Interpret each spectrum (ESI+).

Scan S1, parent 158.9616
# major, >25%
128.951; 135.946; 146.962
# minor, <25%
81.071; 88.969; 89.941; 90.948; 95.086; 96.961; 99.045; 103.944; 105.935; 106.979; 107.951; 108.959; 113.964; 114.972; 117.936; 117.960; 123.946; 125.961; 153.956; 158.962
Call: Likely inorganic or metal-containing ion. Eluted at 2.6 min.

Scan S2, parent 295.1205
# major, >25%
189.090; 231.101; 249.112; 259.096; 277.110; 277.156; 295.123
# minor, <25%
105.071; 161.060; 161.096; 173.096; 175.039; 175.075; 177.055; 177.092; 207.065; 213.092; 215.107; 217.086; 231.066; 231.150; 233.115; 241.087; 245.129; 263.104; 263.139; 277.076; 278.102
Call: Precursor loses H2O to 277.110. By mass alone: 105.071 C8H9+. Formula: undetermined. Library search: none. Eluted at 2.6 min.

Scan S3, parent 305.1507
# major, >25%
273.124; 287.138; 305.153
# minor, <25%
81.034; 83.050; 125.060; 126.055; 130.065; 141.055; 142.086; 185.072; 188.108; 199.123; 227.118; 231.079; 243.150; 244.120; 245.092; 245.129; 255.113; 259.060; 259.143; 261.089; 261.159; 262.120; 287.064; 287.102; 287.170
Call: Precursor loses C2H4O2 to 245.129. Ranked ion formulas (unconfirmed): C16H21N2O4+ (score 0.82, explains 88%). If right, neutral C16H20N2O4, [M+H]+. Under C16H21N2O4+: peaks explained: 287.138 C16H19N2O3+, 273.124 C15H17N2O3+, 255.113 C15H15N2O2+, 245.129 C14H17N2O2+, 227.118 C14H15N2O+, 142.086 C7H12NO2+, 130.065 C9H8N+. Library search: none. Eluted at 2.7 min.

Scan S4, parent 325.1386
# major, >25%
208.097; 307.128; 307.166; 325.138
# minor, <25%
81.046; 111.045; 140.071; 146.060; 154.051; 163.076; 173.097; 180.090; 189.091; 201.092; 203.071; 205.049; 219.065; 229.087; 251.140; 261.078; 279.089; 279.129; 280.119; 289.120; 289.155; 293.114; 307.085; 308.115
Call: Precursor loses H2O to 307.128, CH4O to 293.114, CH3NO to 280.119, C2H2O3 to 251.140. By mass alone: 111.045 C6H7O2+, 81.046 C4H5N2+. Formula: undetermined. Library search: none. Eluted at 2.7 min.

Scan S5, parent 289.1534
# major, >25%
257.129 [C15H17N2O2+]; 289.155 [C16H21N2O3+ precursor]
# minor, <25%
116.071; 127.039; 135.044; 163.039 [C9H7O3+]; 176.092; 214.111; 229.099; 229.134 [C14H17N2O+]; 242.104; 243.065; 245.044; 245.129; 271.058; 271.107
Call: Likely formula C16H20N2O3 ([M+H]+, ion C16H21N2O3+). Eluted at 2.8 min.
Candidates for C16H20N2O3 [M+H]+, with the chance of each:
- COC(=O)c1ccc(C)cc1C1=NC(C)(C(C)C)C(=O)N1, p=29%
- Rollipyrrole, C=CC1=C(C)C(=O)NC1(C=C1NC(=O)C(CC)=C1C)OC, p=5%
- Imazamethabenz methyl (meta), COC(=O)c1cc(C)ccc1C1=NC(C)(C(C)C)C(=O)N1, p=4%
- CCC1=C(C)C(=O)NC1=Cc1[nH]c(C)c(C(=O)OC)c1C, p=4%
- not listed, p=58%

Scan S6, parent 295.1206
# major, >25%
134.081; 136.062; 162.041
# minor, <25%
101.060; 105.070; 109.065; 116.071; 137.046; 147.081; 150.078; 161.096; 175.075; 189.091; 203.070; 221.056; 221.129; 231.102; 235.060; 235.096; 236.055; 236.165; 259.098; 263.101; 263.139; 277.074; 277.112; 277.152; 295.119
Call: By mass alone: 116.071 C5H10NO2+. Formula: undetermined. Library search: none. Eluted at 2.8 min.

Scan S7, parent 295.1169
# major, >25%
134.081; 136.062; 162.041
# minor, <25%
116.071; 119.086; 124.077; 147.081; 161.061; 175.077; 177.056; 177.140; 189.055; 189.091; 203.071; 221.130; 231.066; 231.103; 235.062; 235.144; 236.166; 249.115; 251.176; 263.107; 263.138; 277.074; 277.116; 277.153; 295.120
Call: Tentative composition C15H19O6+. This scan alone may not settle the call. Some main peaks are unassigned, so the spectrum may be mixed. Eluted at 2.8 min.

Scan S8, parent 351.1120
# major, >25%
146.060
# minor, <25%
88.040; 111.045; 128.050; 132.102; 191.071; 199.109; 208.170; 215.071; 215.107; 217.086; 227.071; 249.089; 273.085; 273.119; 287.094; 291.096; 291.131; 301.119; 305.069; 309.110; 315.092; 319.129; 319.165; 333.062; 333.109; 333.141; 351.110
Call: By mass alone: 88.040 C3H6NO2+. Ranked ion formulas (unconfirmed): C15H19N4O4S+ (score 0.13, explains 69%). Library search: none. Eluted at 2.8 min.

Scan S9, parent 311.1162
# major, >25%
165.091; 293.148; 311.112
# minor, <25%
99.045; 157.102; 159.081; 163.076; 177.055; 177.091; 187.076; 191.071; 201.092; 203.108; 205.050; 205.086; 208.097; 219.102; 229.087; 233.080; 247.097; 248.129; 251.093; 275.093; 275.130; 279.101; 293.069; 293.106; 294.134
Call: Precursor loses H2O to 293.106. By mass alone: 157.102 C12H13+, 99.045 C5H7O2+. Formula: undetermined. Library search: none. Eluted at 2.9 min.

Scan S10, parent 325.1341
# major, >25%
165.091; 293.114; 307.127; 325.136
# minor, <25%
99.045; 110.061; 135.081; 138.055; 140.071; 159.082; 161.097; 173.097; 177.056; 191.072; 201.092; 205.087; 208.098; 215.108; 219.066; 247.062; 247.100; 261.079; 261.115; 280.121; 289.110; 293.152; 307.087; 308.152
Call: Ranked ion formulas (unconfirmed): C19H18FN2O2+ (score 0.80, explains 72%). If right, neutral C19H17FN2O2, [M+H]+. Under C19H18FN2O2+: fragments: 307.127 C19H16FN2O+, 215.108 C14H15O2+, 201.092 C13H13O2+, 165.091 C10H13O2+, 140.071 C7H10NO2+, 138.055 C7H8NO2+, 135.081 C9H11O+, 99.045 C5H7O2+. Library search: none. Eluted at 2.9 min.

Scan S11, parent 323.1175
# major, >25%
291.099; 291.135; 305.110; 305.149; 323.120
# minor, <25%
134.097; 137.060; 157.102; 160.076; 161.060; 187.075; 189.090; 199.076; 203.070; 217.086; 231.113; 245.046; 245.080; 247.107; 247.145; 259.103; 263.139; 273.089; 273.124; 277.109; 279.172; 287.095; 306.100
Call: Precursor loses CH2O2 + H2O to 259.103. By mass alone: 157.102 C12H13+, 134.097 C9H12N+. Formula: undetermined. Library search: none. Eluted at 2.9 min.

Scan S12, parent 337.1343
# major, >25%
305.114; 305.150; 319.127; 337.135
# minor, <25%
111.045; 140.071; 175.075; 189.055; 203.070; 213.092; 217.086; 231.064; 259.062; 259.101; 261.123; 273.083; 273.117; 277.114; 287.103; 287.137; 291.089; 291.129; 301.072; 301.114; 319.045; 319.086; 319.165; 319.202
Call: Precursor loses 2 H2O to 301.114, CH2O2 to 291.129, C2H4O2 to 277.114. By mass alone: 111.045 C6H7O2+. Formula: undetermined. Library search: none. Eluted at 2.9 min.

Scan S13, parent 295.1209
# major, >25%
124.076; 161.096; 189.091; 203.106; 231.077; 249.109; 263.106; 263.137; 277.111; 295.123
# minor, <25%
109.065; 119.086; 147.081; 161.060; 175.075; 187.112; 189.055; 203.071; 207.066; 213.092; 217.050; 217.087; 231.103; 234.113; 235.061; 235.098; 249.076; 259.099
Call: Precursor loses H2O to 277.111, 2 H2O to 259.099. By mass alone: 119.086 C9H11+, 109.065 C7H9O+. Formula: undetermined. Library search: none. Eluted at 2.9 min.

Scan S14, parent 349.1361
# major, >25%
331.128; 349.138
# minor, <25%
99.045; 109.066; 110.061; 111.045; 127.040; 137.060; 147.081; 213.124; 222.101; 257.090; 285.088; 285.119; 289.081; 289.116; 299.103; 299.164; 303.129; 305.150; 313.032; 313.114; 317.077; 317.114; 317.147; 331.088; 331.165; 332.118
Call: Precursor loses H2O to 331.128, C2H4O2 to 289.116. By mass alone: 127.040 C6H7O3+, 109.066 C7H9O+, 99.045 C5H7O2+. Formula: undetermined. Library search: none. Eluted at 2.9 min.

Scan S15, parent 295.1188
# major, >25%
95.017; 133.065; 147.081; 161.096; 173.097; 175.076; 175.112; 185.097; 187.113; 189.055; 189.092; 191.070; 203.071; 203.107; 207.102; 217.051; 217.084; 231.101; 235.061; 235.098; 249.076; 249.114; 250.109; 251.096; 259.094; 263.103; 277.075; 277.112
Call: Precursor loses CH2O2 to 249.114, C2H4O2 to 235.098, C6H10O5 to 133.065. Formula: undetermined. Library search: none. Eluted at 3.0 min.

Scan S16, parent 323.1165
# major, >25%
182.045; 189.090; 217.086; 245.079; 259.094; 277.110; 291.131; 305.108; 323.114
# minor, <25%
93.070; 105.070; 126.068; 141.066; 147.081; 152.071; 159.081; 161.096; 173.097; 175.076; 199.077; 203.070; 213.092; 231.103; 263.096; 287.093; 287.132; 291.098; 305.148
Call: Precursor loses H2O to 305.108, C2H4O2 to 263.096. By mass alone: 141.066 C6H9N2O2+, 105.070 C8H9+, 93.070 C7H9+. Formula: undetermined. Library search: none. Eluted at 3.0 min.

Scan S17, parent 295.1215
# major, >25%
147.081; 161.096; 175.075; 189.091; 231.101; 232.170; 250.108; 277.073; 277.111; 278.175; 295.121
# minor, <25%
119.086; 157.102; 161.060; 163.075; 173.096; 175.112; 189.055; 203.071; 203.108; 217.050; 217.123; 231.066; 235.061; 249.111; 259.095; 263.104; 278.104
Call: Likely metal adduct ion. Eluted at 3.0 min.

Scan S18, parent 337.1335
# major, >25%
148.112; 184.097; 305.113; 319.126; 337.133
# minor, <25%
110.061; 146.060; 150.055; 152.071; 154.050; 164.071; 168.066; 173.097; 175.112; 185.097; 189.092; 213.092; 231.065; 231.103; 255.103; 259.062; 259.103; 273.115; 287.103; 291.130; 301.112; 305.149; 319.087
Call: Reads as calcium adduct ion (CaC11H27N3O4S+). Eluted at 3.0 min.

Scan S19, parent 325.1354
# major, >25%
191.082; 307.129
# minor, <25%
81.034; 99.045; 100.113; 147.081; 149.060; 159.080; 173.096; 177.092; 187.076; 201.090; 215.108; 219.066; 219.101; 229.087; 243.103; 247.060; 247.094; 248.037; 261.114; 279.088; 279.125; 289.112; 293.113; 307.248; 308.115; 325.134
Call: Reads as calcium adduct ion (CaC10H27N3O4S+). Eluted at 3.0 min.

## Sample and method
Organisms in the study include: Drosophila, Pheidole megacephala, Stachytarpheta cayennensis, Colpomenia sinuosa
Acquired on: Q Exactive
Extract: methanol (100%)
Method: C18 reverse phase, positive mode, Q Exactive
Latitude and longitude as deposited: 21.63 N, 158.04 W
Material: seawater dissolved organic matter
Data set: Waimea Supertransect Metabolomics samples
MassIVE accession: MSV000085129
